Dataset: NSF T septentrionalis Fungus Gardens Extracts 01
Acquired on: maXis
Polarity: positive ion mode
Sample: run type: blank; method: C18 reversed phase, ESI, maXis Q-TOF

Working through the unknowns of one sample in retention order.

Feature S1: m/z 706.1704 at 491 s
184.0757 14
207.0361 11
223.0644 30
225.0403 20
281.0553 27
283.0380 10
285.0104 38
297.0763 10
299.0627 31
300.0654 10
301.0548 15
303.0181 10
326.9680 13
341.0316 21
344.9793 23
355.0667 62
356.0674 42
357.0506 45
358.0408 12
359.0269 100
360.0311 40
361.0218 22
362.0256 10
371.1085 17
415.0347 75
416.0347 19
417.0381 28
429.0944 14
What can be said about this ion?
Likely siloxane background ion. This scan alone may not settle the call.

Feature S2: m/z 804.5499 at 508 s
465.2354 6
502.3294 8 C26H49NO6P+
599.5053 29
600.5062 11
601.5074 7
621.4843 100
622.4869 44
623.4921 16
717.4392 6
745.4796 53 C41H71NaO8P+ (C3H9N lost)
746.4810 33
747.4940 13 C41H73NaO8P+ (C3H7N lost)
804.5494 37 C44H80NNaO8P+ precursor
What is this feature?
A weak lead: PC 36:4, C44H80NO8P, [M+Na]+.

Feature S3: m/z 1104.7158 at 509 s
282.2747 12
299.2570 8 C18H35O3+
300.2931 6
538.4944 5
539.4229 7
551.5022 19
553.5055 9
577.5684 8
643.4765 5 C36H67O9+
664.6289 7
665.6329 8
682.6323 100 C42H84NO5+
683.6365 83
683.7052 7 C48H91O+
684.2045 5
684.6484 18 C42H86NO5+
685.6566 9
745.4753 9
746.5199 8 C36H77NO12P+
804.5338 24 C38H78NO16+
805.5515 17 C39H81O16+
806.5627 10 C42H80NO13+
862.5015 7
865.5078 5
916.4318 6
917.4706 5
976.4767 5
990.3961 7
Best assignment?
Ion formula probably C54H107NO19P+.
Chance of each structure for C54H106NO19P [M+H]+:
MIPC-D (C24), CCCCCCCCCCCCCCCCCCCCCC(O)C(O)C(=O)NC(COP(=O)(O)OC1C(O)C(O)C(O)C(O)C1OC1OC(CO)C(O)C(O)C1O)C(O)C(O)CCCCCCCCCCCCCC (0.29)
other (0.71)

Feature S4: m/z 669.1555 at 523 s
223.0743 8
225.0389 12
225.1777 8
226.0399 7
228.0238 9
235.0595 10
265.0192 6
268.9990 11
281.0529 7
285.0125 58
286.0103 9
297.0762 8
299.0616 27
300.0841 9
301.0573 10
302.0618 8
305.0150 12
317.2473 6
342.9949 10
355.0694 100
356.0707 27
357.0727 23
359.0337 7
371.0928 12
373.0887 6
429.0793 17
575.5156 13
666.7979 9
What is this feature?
Ion formula probably C34H30NaO13+. Another ion of the same compound would help confirm this.

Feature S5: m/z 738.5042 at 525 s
235.2406 9
239.2410 13
253.0746 10
263.2321 26
278.2072 11
307.2797 10
359.2472 17
393.0771 10
415.2249 16 C21H36O6P+
428.2867 11
542.3066 11
549.3596 9
574.3061 12
575.4999 79 C35H68NaO4+ (C4H6NO4P lost)
576.5035 62
597.4844 100 C37H66NaO4+ (C2H8NO4P lost)
598.4839 38 C38H64NO4+ (CH10NaO4P lost)
599.4969 84
600.4951 17
601.5225 46
602.5288 14
607.0245 9
615.5015 12
680.9901 9
695.4576 52
696.4398 16
718.3995 10
736.1788 16
What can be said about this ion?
Likely formula C39H74NO8P ([M+Na]+, ion C39H74NNaO8P+). Likely class: Glycerophospholipids.

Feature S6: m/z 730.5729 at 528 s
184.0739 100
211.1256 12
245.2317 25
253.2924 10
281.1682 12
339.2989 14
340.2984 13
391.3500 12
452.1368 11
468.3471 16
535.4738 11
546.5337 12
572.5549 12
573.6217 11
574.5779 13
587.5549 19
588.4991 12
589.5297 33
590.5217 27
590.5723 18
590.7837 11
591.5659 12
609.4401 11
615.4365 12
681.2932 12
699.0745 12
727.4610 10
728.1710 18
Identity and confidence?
Ion formula probably C41H81NO7P+. This scan alone may not settle the call.

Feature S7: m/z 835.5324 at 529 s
214.1293 5
263.2290 4
455.2530 6
482.2488 5
490.7417 7
538.0529 5
564.1790 6
571.4583 5 C33H63O7+
575.5010 100 C37H67O4+
576.5105 20 C37H68O4+•
577.5088 11
601.5266 9
602.5242 6
621.4898 6 C41H65O4+
649.5101 7
707.5291 5
745.4812 11 C43H70O8P+ (H10O5 lost)
777.1067 5
778.5239 5
780.5427 9
804.5353 8
805.5580 9
806.5520 4
806.5853 4
What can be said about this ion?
Likely the lipid PI 34:2 (C43H79O13P, [M+H]+).

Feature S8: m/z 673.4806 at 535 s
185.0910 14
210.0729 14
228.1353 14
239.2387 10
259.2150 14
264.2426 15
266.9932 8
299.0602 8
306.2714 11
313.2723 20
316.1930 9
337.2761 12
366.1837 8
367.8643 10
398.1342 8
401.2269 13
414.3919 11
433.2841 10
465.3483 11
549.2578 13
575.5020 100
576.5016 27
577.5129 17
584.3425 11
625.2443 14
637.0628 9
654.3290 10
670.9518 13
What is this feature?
Likely formula C37H69O8P ([M+H]+, ion C37H70O8P+).

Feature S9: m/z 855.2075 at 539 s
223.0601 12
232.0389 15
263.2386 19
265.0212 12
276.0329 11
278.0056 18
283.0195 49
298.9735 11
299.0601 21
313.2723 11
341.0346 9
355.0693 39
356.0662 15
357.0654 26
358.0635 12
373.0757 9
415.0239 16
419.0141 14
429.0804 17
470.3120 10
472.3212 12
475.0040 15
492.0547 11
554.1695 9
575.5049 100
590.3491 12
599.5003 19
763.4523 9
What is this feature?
Ion formula probably C42H40NaO18+. This scan alone may not settle the call.

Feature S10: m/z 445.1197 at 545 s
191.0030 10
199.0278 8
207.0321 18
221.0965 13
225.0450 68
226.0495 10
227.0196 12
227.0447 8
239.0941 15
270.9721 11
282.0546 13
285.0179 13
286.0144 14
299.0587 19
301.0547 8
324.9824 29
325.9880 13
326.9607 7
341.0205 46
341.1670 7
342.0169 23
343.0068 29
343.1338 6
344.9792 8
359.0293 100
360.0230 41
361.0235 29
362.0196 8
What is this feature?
Likely siloxane background ion.

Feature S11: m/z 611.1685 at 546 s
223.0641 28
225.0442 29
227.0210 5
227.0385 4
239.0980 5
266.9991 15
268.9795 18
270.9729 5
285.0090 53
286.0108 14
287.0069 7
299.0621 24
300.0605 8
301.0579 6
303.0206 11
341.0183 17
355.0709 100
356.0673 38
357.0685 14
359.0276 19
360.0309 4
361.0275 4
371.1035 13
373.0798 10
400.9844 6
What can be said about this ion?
Likely siloxane background ion.

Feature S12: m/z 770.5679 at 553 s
184.0723 100 C5H15NO4P+
185.0721 7
195.0063 4
225.0708 5
337.2734 5 C21H37O3+
339.2879 8 C21H39O3+
340.2856 5 C20H38NO3+
366.3351 4 C23H44NO2+
435.1787 6
492.3892 5
516.2132 6
564.3738 5
575.5051 35
578.5238 4 C33H73NO4P+ (C10H8O4 lost)
589.5118 7
604.5479 5
629.5294 4
629.5709 6
723.4883 4
What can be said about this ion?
Ion formula probably C43H81NO8P+. Likely class: Glycerophospholipids.

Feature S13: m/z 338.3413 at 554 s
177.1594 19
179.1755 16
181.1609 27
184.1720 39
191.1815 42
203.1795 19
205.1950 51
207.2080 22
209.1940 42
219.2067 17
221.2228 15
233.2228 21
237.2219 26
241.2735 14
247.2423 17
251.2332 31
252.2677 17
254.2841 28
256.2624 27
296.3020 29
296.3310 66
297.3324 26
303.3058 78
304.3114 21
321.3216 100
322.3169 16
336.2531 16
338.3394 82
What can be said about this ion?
Ion formula probably C22H44NO+. Some main peaks are unassigned, so the spectrum may be mixed.

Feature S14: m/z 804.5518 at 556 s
184.0720 35 C9H12O4+•
185.0806 10 C9H13O4+
253.3056 11
263.2401 15
299.0576 13
300.0638 12
355.0621 10
359.0262 13
401.9815 12
433.0552 13
474.9990 11
589.5236 12 C41H67NO+•
599.5035 41 C39H67O4+
600.5137 29
601.5062 22
603.5325 25 C39H71O4+
605.5436 10
608.9849 15
621.4810 100
622.4789 54 C33H69NO7P+ (C13H10O lost)
623.4956 30
624.4905 22
717.4637 12
719.4476 12
745.4726 72
746.4856 42 C43H71O8P+•
747.4857 16 C42H70NO8P+•
804.5481 48 C46H79NO8P+ precursor
Which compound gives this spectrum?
A weak lead: PC 38:7, C46H78NO8P, [M+H]+.

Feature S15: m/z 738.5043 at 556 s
176.1476 8
259.1263 12
263.2237 10
296.2730 8
337.2679 11
341.0479 13
355.1219 8
371.2066 10
429.0820 9
433.2255 11
447.0424 8
507.3965 8 C31H56O3P+
575.4963 29
576.5002 21
577.5128 24
593.5797 14
597.4860 100
598.4783 80
599.4985 66 C37H68NaO4+ (C2H6NO4P lost)
600.5068 29
601.5122 83
609.3676 8
623.4276 9
695.4723 28
696.4749 44
735.4423 10
736.4942 17
738.4987 9
What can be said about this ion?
A weak lead: PE 34:2, C39H74NO8P, [M+Na]+.

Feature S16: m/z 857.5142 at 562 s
223.0606 5 C11H11O5+
226.8949 5
236.0238 5
273.2581 5 C20H33+
283.0209 100
285.0213 5
299.0575 9
309.0917 5 C22H13O2+
378.3412 6
429.0807 7
439.2090 5
461.9567 6
476.0040 5
575.4984 26 C35H68NaO4+
576.5000 14
577.4705 5 C34H67NaO3P+
577.5142 9 C35H70NaO4+
597.4871 9
599.5065 11
600.5174 6
601.2999 6 C26H50O13P+
619.5950 5
709.4509 5
739.4368 11
769.4886 5
854.5087 5
855.6314 7
855.7276 6
Best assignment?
Likely formula C43H79O13P ([M+Na]+, ion C43H79NaO13P+). Likely class: Glycerophospholipids.

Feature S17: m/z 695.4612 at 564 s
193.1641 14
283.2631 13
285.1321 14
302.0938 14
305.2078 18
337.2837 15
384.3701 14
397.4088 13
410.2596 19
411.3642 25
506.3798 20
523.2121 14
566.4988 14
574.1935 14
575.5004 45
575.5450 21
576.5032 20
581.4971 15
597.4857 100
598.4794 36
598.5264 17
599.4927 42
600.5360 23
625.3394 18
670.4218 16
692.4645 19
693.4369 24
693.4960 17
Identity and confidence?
Likely the lipid PA 34:2 (C37H69O8P, [M+Na]+).

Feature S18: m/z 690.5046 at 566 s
221.0835 13 C15H11NO+•
238.1777 11
239.2354 9
258.9935 8
261.2224 14
263.2361 10 C18H31O+
280.2332 9
285.8115 7
297.2798 10 C19H37O2+
297.3350 9
301.0542 12
325.1895 8
339.2876 10 C21H39O3+
381.1941 12
393.2331 11
409.1285 11
419.9815 8
423.2086 7
477.3214 9
530.5259 9
531.5267 14
573.5040 9
575.5029 100
576.5005 42 C36H66NO4+ (CH7O4P lost)
589.5159 10
590.5050 9
675.5778 10
687.5205 8
What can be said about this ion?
Ion formula probably C37H73NO8P+. Likely class: Glycerophospholipids.

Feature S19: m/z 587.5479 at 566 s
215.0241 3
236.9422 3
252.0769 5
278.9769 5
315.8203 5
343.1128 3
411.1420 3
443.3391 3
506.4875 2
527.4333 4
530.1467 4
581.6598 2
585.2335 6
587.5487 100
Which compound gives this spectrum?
Ion formula C36H72N2NaO2+; adduct and structure open. Another ion of the same compound would help confirm this.
